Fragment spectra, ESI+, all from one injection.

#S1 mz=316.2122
58.0419: 106
73.0287: 370 [C3H5O2+]
80.0546: 233
86.0965: 60
87.0441: 75 [C4H7O2+]
89.0598: 1000 [C4H9O2+]
90.0630: 31
102.0675: 151
107.0704: 48 [C4H11O3+]
111.0729: 38
124.0805: 55
133.0860: 401 [C6H13O3+]
155.0986: 39
177.1122: 74 [C8H17O4+]
Which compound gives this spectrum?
Best ion formula, uncertain: C16H30NO5+. Confidence 0.58. Eluted at 3.1 min.

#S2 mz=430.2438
81.0701: 85 [C6H9+]
84.0808: 72 [C5H10N+ tetrahydropyridinium (piperidine type)]
99.0440: 52 [C5H7O2+]
102.0913: 80 [C5H12NO+]
115.0390: 131 [C5H7O3+ (*C(=O)CCC(=O)OC)]
123.1168: 287 [C9H15+]
159.0652: 281 [C7H11O4+ (*CCOC(=O)CCC(=O)OC)]
176.0915: 37
216.1232: 1000 [C10H18NO4+]
242.1387: 37
430.2434: 222 [C21H36NO8+ precursor]
What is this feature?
[M+H]+ of C21H35NO8, probably COC(=O)CCC(=O)OCCN1C(C)(C)CC(OC(=O)CCC(=O)OC)CC1(C)C. Confidence 0.78. Eluted at 3.1 min.
Possible structures for C21H35NO8 [M+H]+ (probability): COC(=O)CCC(=O)OCCN1C(C)(C)CC(OC(=O)CCC(=O)OC)CC1(C)C: 0.78 | something else: 0.22

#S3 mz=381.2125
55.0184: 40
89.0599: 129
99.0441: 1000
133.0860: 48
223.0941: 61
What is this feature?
Fragments with one fitting formula: 99.0441 C5H7O2+, 89.0599 C4H9O2+. Ranked ion formulas (unconfirmed): C17H33O9+ (score 0.47, explains 54%). Eluted at 3.2 min.

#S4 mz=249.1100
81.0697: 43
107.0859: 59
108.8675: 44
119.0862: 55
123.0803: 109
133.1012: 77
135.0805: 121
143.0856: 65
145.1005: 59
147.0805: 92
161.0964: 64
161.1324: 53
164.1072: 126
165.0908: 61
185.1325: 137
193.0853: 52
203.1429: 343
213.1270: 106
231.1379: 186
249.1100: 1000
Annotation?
Best ion formula, uncertain: C12H18NaO4+. A better scan would help confirm this. Eluted at 3.2 min.

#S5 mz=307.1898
69.0700: 58 [C5H9+]
81.0699: 115 [C6H9+]
83.0857: 90 [C6H11+]
93.0700: 88 [C7H9+]
95.0855: 78 [C7H11+]
107.0854: 502 [C8H11+]
109.1009: 89 [C8H13+]
119.0854: 126 [C9H11+]
121.1012: 217 [C9H13+]
133.1011: 101 [C10H13+]
135.0802: 250 [C9H11O+]
145.1010: 104 [C11H13+]
149.0959: 388 [C10H13O+]
157.1003: 61 [C12H13+]
159.1169: 258 [C12H15+]
161.0959: 77 [C11H13O+]
161.1323: 95 [C12H17+]
165.0905: 63 [C10H13O2+]
173.0970: 70 [C12H13O+]
173.1322: 105 [C13H17+]
179.1069: 63 [C11H15O2+]
187.1110: 222 [C13H15O+]
199.1475: 67 [C15H19+]
205.1221: 255 [C13H17O2+]
215.1800: 80 [C16H23+]
217.1589: 287 [C15H21O+]
225.1634: 77 [C17H21+]
233.1170: 104 [C14H17O3+]
243.1752: 180 [C17H23O+]
245.1523: 95
249.1096: 1000
261.1858: 129 [C17H25O2+]
263.1631: 69
271.1693: 219 [C18H23O2+]
289.1408: 927
289.1793: 259 [C18H25O3+]
Identity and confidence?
Best ion formula, uncertain: C18H27O4+. Confidence 0.82. Eluted at 3.4 min.

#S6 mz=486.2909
55.0184: 42 [C3H3O+]
86.0965: 51
89.0597: 196 [C4H9O2+]
99.0440: 1000 [C5H7O2+]
133.0857: 105 [C6H13O3+]
Which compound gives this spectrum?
[M+NH4]+ of C21H40O11; best candidate, uncertain: C=CC(=O)OCCOCCOCCOCCOCCOCCOCCOCCOCCO. Confidence 0.66. Eluted at 3.4 min.
Possible structures for C21H40O11 [M+NH4]+ (probability): C=CC(=O)OCCOCCOCCOCCOCCOCCOCCOCCOCCO: 0.66 | COC=C(C)C(=O)OCCOCCOCCOCCOCCOCCOCCOCCO: 0.06 | something else: 0.28

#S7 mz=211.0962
93.0699: 60 [C7H9+]
105.0335: 908 [C7H5O+]
119.0854: 62 [C9H11+]
123.0805: 79 [C8H11O+]
125.9693: 35
133.9252: 33
147.0804: 139 [C10H11O+]
149.0596: 1000 [C9H9O2+]
165.0911: 248 [C10H13O2+]
165.8741: 32
182.9080: 35
193.0861: 56 [C11H13O3+]
203.0290: 82
207.9671: 38
Annotation?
[M+H]+ of C11H14O4; best candidate, uncertain: 2-(2-Hydroxyethoxy)ethyl benzoate, O=C(OCCOCCO)c1ccccc1. Likely class: Benzene and substituted derivatives. Confidence 0.56. Eluted at 3.4 min.
Possible structures for C11H14O4 [M+H]+ (probability): 2-(2-Hydroxyethoxy)ethyl benzoate, O=C(OCCOCCO)c1ccccc1: 0.56 | something else: 0.44

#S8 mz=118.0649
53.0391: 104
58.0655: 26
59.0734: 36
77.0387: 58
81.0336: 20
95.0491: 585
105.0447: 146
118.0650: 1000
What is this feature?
Best ion formula, uncertain: C8H8N+. Eluted at 3.4 min.

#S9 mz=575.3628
73.0286: 59 [C3H5O2+]
81.0700: 91 [C6H9+]
87.0441: 129 [C4H7O2+]
89.0597: 1000 [C4H9O2+]
99.0804: 233 [C6H11O+]
131.0706: 34
133.0858: 608 [C6H13O3+]
143.1065: 98 [C8H15O2+]
177.1120: 119 [C8H17O4+]
187.1331: 31
Which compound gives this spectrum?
Best ion formula, uncertain: C26H55O13+. Confidence 0.81. Eluted at 3.4 min.

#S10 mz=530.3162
55.0183: 42 [C3H3O+]
89.0597: 170 [C4H9O2+]
99.0440: 1000 [C5H7O2+]
133.0858: 102 [C6H13O3+]
143.0706: 36
What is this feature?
[M+NH4]+ of C23H44O12; best candidate, uncertain: C=CC(=O)OCCOCCOCCOCCOCCOCCOCCOCCOCCOCCO. Confidence 0.64. Eluted at 3.5 min.
Possible structures for C23H44O12 [M+NH4]+ (probability): C=CC(=O)OCCOCCOCCOCCOCCOCCOCCOCCOCCOCCO: 0.64 | something else: 0.36

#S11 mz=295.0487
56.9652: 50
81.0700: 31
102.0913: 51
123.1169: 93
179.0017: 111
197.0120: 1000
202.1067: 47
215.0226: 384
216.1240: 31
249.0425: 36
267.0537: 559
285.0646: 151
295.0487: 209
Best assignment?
Reads as metal adduct ion. Confidence 0.83. Eluted at 3.5 min.

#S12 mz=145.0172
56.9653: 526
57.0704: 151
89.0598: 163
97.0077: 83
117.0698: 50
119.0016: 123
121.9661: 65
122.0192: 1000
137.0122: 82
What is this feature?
No confident match or formula. Eluted at 3.5 min.

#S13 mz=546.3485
59.0495: 86 [C3H7O+]
87.0441: 504 [C4H7O2+]
89.0597: 1000 [C4H9O2+]
103.0754: 62 [C5H11O2+]
131.0700: 196 [C6H11O3+]
133.0858: 723 [C6H13O3+]
138.0924: 38
142.0414: 47
175.0963: 55 [C8H15O4+]
177.1120: 250 [C8H17O4+]
Identity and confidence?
C24H52NO12+; most likely C24H48O12 as [M+NH4]+. No structure assigned. Confidence 0.87. Eluted at 3.5 min.
Possible structures (probability): C=COCCOCCOCCOCCOCCOCCOCCOCCOCCOCCOCCO as [M+NH4]+: 0.32 | C1COCCOCCOCCOCCOCCOCCOCCOCCOCCOCCOCCO1 as [M+NH4]+: 0.07 | NCCOCCOCCOCCOCCOCCOCCOCCOCCOCCOCCOCCO as [M+H]+: 0.05 | C=CCOCC(O)COCCOCCOCCOCCOCCOCCOCCOCCOCCO as [M+NH4]+ (in silico): 0.03 | something else: 0.53

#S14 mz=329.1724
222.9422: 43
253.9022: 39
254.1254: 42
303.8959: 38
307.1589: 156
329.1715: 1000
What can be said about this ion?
Best ion formula, uncertain: C18H26NaO4+. Another ion of the same compound would help confirm this. Eluted at 3.5 min.

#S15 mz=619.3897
73.0286: 51 [C3H5O2+]
81.0700: 103 [C6H9+]
87.0440: 175 [C4H7O2+]
89.0597: 1000 [C4H9O2+]
99.0805: 183 [C6H11O+]
107.0703: 37
131.0703: 34
133.0858: 677 [C6H13O3+]
143.1063: 120 [C8H15O2+]
177.1117: 124 [C8H17O4+]
Which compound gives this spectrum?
Best ion formula, uncertain: C28H59O14+. Confidence 0.65. Eluted at 3.5 min.

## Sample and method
Source given for the study: environmental samples
Instrument: Q Exactive
Preparation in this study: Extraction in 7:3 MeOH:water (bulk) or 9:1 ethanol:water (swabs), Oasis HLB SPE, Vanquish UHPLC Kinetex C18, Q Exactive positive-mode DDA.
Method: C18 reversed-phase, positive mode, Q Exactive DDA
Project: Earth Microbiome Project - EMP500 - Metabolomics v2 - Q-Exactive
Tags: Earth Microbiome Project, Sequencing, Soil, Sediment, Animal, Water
